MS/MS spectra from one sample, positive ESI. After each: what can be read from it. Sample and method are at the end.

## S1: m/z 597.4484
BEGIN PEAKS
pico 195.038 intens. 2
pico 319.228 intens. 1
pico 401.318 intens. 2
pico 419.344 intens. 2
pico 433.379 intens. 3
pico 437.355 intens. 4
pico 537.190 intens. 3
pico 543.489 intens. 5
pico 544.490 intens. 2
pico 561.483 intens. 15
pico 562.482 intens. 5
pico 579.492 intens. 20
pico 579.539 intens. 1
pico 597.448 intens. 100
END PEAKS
Ion formula probably C36H62NaO5+. Another ion of the same compound would help confirm this. Retention 2.4 min.

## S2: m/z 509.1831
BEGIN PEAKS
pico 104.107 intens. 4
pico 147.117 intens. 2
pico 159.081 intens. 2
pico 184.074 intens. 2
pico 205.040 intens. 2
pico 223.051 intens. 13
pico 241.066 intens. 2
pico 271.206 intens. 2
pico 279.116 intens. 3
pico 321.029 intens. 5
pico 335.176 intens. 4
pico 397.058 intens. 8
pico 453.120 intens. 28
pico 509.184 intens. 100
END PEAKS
Losses from the precursor: C4H8 to 453.120. By mass alone: 147.117 C11H15+, 104.107 C5H14NO+. Often a marker: 104.107 (choline); isomers are possible. Retention 2.2 min.

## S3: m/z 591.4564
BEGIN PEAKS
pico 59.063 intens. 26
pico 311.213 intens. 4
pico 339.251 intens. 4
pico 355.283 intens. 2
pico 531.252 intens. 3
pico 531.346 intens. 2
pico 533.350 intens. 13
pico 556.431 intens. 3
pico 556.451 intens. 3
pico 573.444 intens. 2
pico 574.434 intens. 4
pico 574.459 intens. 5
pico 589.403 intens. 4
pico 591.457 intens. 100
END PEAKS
Ion formula probably C34H64NaO6+. Another ion of the same compound would help confirm this. Retention 2.4 min.

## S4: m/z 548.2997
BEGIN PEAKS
pico 119.086 intens. 54 [C9H11+]
pico 133.065 intens. 12 [C9H9O+]
pico 235.148 intens. 4
pico 263.128 intens. 19 [C15H19O4+]
pico 307.117 intens. 7 [C16H19O6+]
pico 397.201 intens. 18 [C24H29O5+]
pico 411.180 intens. 10 [C24H27O6+]
pico 531.273 intens. 100 [C33H39O6+ (loss of NH3)]
pico 548.300 intens. 20 [C33H42NO6+ precursor]
END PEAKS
Ion C33H42NO6+, likely [M+NH4]+ of C33H38O6; structure open. Retention 2.3 min.

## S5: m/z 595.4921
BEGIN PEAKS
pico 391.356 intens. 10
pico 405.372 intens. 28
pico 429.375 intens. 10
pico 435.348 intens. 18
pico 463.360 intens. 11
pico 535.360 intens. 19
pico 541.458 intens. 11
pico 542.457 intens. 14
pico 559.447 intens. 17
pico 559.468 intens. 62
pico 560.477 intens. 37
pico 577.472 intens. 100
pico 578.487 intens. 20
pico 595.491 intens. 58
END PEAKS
The ion is C36H67O6+. This scan alone may not settle the call. Retention 2.2 min.

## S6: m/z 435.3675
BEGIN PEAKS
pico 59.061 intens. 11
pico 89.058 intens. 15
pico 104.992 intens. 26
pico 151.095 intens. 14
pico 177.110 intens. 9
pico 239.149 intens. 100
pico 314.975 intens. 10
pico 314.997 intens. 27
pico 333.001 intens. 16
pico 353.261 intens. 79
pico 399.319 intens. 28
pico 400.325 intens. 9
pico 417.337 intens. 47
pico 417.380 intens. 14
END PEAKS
Ion formula probably C24H51O6+. This scan alone may not settle the call. Retention 2.7 min.

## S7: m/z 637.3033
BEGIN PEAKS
pico 337.023 intens. 8 [C11H15O8P2+]
pico 393.086 intens. 8 [C15H23O8P2+]
pico 469.115 intens. 5 [C21H27O8P2+]
pico 525.179 intens. 24 [C25H35O8P2+]
pico 581.241 intens. 76 [C29H43O8P2+ (loss of C4H8)]
pico 637.302 intens. 100 [C33H51O8P2+ precursor]
END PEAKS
Ion formula probably C33H51O8P2+. Another ion of the same compound would help confirm this. Retention 2.7 min.

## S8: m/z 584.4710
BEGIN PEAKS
pico 89.061 intens. 5 [C4H9O2+]
pico 133.086 intens. 9 [C6H13O3+]
pico 177.111 intens. 5 [C8H17O4+]
pico 184.072 intens. 2
pico 221.138 intens. 2 [C10H21O5+]
pico 283.174 intens. 1
pico 327.201 intens. 2 [C14H31O8+]
pico 371.228 intens. 37 [C16H35O9+]
pico 508.368 intens. 2
pico 525.374 intens. 4
pico 526.377 intens. 30
pico 567.451 intens. 7 [C30H63O9+ (loss of NH3)]
pico 582.605 intens. 1
pico 584.473 intens. 100 [C30H66NO9+ precursor]
END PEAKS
Tentatively CCCCCCCCCCCCCCOCCOCCOCCOCCOCCOCCOCCOCCO or a related isomer (C30H62O9, [M+NH4]+). Retention 2.5 min.
Structure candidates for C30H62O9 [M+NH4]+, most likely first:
CCCCCCCCCCCCCCOCCOCCOCCOCCOCCOCCOCCOCCO 0.39
CCCCCCCCCCCCC(C)OCCOCCOCCOCCOCCOCCOCCOCCO (in silico) 0.05
something else 0.56

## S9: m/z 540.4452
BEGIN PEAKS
pico 89.061 intens. 7
pico 133.086 intens. 15
pico 177.112 intens. 7
pico 239.149 intens. 2 [C10H23O6+]
pico 283.174 intens. 3 [C12H27O7+]
pico 327.201 intens. 58 [C14H31O8+]
pico 523.420 intens. 12 [C28H59O8+ (loss of NH3)]
pico 540.446 intens. 100 [C28H62NO8+ precursor]
END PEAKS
Ion C28H62NO8+, likely [M+NH4]+ of C28H58O8; structure open. Retention 2.5 min.
Structure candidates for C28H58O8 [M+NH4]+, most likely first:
CCCCCCCCCCCCCCOCCOCCOCCOCCOCCOCCOCCO 0.26
CCCCCCCCCCCCC(C)OCCOCCOCCOCCOCCOCCOCCO (in silico) 0.06
something else 0.68

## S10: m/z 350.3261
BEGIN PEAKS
pico 89.061 intens. 28
pico 133.084 intens. 7
pico 151.097 intens. 100 [C6H15O4+]
pico 333.302 intens. 34 [C19H41O4+ (loss of NH3)]
pico 350.328 intens. 20 [C19H44NO4+ precursor]
END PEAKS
Tentatively 2-[2-(2-tridecoxyethoxy)ethoxy]ethanol, CCCCCCCCCCCCCOCCOCCOCCO or a related isomer (C19H40O4, [M+NH4]+). Likely class: Organooxygen compounds. Retention 2.4 min.
Structure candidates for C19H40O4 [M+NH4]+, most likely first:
2-[2-(2-tridecoxyethoxy)ethoxy]ethanol, CCCCCCCCCCCCCOCCOCCOCCO 0.51
something else 0.49

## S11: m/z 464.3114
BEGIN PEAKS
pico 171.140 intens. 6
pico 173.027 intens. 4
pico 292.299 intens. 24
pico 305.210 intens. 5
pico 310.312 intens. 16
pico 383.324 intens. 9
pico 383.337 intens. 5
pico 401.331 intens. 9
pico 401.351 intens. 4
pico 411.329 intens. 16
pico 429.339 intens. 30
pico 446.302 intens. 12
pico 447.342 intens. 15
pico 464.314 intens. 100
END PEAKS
The ion is C23H47NO6P+. This scan alone may not settle the call. Retention 2.3 min.

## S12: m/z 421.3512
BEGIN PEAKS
pico 89.060 intens. 11
pico 133.086 intens. 17
pico 154.929 intens. 4
pico 177.111 intens. 5
pico 195.123 intens. 18 [C8H19O5+]
pico 198.966 intens. 13
pico 239.150 intens. 100 [C10H23O6+]
pico 256.997 intens. 10
pico 300.978 intens. 8
pico 326.042 intens. 5
pico 338.967 intens. 9
pico 361.209 intens. 9
pico 403.362 intens. 7
pico 421.355 intens. 27 [C23H49O6+ precursor]
END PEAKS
Ion C23H49O6+, likely [M+H]+ of C23H48O6; structure open. Retention 2.2 min.
Structure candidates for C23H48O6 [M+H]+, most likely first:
2-[2-[2-[2-(2-tridecoxyethoxy)ethoxy]ethoxy]ethoxy]ethanol, CCCCCCCCCCCCCOCCOCCOCCOCCOCCO 0.12
CCCCCCCCCCCC(C)OCCOCCOCCOCCOCCO (in silico) 0.03
something else 0.85

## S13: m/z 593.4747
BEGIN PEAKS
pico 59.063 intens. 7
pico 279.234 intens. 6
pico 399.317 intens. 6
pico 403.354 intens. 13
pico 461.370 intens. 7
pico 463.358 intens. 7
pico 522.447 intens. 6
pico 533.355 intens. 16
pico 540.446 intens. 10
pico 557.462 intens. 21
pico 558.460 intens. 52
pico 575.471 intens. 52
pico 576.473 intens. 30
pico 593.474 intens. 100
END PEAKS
Ion formula probably C36H65O6+. The call may need more than this one scan. Retention 2.4 min.

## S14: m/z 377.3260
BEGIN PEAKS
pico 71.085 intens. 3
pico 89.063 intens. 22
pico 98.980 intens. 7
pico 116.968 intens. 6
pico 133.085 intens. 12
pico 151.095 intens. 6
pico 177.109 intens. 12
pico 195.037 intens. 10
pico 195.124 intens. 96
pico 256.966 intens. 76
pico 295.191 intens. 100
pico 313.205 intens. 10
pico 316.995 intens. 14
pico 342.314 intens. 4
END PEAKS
Ion formula probably C21H45O5+. This scan alone may not settle the call. Retention 2.3 min.

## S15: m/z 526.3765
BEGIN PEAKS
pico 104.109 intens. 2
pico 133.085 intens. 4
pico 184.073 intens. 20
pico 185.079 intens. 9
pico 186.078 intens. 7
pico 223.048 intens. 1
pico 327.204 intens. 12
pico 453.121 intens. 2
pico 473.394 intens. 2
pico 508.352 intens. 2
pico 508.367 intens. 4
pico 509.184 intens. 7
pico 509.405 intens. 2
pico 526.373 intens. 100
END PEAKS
Ion formula probably C26H55NO7P+. What was isolated is the M+2 isotope of that ion. Retention 2.4 min.

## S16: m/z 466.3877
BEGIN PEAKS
pico 279.231 intens. 17 [C18H31O2+]
pico 319.264 intens. 4
pico 385.344 intens. 4
pico 389.338 intens. 5
pico 403.355 intens. 100
pico 413.340 intens. 28 [C28H45O2+ (loss of 2 H2O + NH3)]
pico 431.351 intens. 42 [C28H47O3+ (loss of H2O + NH3)]
pico 449.360 intens. 22 [C28H49O4+ (loss of NH3)]
pico 466.390 intens. 18 [C28H52NO4+ precursor]
END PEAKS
The ion is C28H52NO4+. Retention 2.1 min.

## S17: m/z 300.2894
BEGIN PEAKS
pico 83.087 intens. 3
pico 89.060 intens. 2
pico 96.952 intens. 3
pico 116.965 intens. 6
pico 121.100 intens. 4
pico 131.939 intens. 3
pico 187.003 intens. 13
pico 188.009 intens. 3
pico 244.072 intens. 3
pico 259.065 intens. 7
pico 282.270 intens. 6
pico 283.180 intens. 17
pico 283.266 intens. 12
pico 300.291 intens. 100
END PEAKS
Ion formula probably C18H38NO2+. Retention 2.6 min.

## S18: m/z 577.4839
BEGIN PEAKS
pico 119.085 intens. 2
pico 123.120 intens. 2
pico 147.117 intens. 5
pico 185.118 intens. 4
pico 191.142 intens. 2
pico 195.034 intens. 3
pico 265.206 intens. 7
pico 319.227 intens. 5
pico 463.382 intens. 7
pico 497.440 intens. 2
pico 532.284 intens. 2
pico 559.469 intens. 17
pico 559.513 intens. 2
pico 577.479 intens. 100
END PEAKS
By mass alone: 147.117 C11H15+, 119.085 C9H11+. Retention 2.1 min.

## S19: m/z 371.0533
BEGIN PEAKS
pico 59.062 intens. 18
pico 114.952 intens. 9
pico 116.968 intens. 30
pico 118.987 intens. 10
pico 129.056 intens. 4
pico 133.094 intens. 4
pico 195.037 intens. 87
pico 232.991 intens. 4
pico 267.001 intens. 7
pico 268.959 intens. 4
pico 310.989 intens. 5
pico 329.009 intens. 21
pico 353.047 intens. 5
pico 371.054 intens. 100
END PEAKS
Reads as metal adduct ion. This scan alone may not settle the call. Retention 2.5 min.

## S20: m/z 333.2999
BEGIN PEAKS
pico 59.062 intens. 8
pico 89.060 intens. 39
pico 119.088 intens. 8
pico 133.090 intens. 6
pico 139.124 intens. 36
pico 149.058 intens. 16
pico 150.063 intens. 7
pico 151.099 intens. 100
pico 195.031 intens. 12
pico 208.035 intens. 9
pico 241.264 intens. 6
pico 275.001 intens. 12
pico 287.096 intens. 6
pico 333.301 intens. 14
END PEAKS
The ion is C19H41O4+. This scan alone may not settle the call. Retention 2.3 min.

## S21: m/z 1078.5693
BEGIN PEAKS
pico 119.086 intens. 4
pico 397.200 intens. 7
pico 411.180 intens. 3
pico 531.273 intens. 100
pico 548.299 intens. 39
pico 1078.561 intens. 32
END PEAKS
Ion formula probably C66H80NO12+. Another ion of the same compound would help confirm this. Much of the strong signal is not assigned to this ion. Retention 2.2 min.

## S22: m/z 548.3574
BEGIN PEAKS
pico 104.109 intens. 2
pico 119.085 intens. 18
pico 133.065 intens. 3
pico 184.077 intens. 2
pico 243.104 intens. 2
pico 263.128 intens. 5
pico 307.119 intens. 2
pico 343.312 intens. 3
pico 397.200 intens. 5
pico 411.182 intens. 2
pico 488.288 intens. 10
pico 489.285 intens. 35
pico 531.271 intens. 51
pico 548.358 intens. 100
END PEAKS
Ion formula probably C26H54NNaO7P+. What was isolated is the M+2 isotope of that ion. Retention 2.5 min.

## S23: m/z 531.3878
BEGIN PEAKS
pico 91.055 intens. 2
pico 119.086 intens. 61 [C9H11+]
pico 133.065 intens. 12 [C9H9O+]
pico 235.148 intens. 4
pico 243.101 intens. 2
pico 263.129 intens. 5
pico 307.114 intens. 4
pico 397.201 intens. 9
pico 411.177 intens. 6
pico 531.386 intens. 100 [C27H56NaO8+ precursor]
END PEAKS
Ion C27H56NaO8+, likely [M+Na]+ of C27H56O8; structure open. Another ion of the same compound would help confirm this. Retention 2.1 min.

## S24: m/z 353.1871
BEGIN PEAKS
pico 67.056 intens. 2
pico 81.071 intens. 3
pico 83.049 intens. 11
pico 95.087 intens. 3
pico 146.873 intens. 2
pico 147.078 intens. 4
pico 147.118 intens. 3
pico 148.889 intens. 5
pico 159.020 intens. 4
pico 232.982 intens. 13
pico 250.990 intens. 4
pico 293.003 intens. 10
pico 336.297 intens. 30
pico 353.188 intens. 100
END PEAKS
By mass alone: 147.118 C11H15+. Retention 2.1 min.

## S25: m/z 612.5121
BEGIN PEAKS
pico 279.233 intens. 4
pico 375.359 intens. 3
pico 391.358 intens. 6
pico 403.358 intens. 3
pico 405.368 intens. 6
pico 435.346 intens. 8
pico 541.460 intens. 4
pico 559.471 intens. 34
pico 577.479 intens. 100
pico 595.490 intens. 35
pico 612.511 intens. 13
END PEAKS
Losses from the precursor: NH3 to 595.490, H2O + NH3 to 577.479. Retention 2.1 min.

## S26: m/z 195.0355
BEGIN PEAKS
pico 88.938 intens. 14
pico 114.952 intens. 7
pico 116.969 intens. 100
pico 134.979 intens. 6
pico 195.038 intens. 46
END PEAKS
Reads as inorganic or metal-containing ion. Retention 2.5 min.

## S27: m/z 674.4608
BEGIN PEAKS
pico 267.123 intens. 32 [C14H19O5+]
pico 323.185 intens. 47 [C18H27O5+]
pico 379.247 intens. 5 [C22H35O5+]
pico 415.174 intens. 27
pico 433.185 intens. 28 [C23H29O8+]
pico 471.236 intens. 30
pico 489.247 intens. 40 [C27H37O8+]
pico 527.298 intens. 52
pico 545.310 intens. 78 [C31H45O8+]
pico 583.363 intens. 10
pico 601.371 intens. 33 [C35H53O8+ (loss of C4H11N)]
pico 639.423 intens. 8 [C39H59O7+ (loss of H2O + NH3)]
pico 657.433 intens. 18 [C39H61O8+ (loss of NH3)]
pico 674.461 intens. 100 [C39H64NO8+ precursor]
END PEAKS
Likely CC(C)(C)c1cc(CCC(=O)OCC(CO)(CO)COC(=O)CCc2cc(C(C)(C)C)c(O)c(C(C)(C)C)c2)cc(C(C)(C)C)c1O (C39H60O8, [M+NH4]+). Retention 2.7 min.
Structure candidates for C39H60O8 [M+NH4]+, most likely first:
CC(C)(C)c1cc(CCC(=O)OCC(CO)(CO)COC(=O)CCc2cc(C(C)(C)C)c(O)c(C(C)(C)C)c2)cc(C(C)(C)C)c1O 0.71
something else 0.29

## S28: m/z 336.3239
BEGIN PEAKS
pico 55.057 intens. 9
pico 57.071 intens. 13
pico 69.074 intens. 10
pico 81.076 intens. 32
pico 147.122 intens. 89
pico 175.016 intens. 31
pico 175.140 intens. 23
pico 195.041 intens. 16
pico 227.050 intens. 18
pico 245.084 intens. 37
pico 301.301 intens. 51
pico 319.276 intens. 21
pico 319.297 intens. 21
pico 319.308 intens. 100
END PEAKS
Losses from the precursor: NH3 to 319.297. By mass alone: 57.071 C4H9+. Retention 2.7 min.

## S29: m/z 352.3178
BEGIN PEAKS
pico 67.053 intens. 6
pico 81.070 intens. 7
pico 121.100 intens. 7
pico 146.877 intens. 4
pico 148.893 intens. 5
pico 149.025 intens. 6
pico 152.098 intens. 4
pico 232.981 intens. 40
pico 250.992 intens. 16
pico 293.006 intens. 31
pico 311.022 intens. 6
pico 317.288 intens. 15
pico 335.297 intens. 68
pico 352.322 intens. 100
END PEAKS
Ion formula probably C22H42NO2+. This scan alone may not settle the call. Retention 2.5 min.

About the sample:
Sample origin: Homo sapiens
Clinical group: healthy control
Material: fasted plasma
Method: positive mode QTOF
Dataset: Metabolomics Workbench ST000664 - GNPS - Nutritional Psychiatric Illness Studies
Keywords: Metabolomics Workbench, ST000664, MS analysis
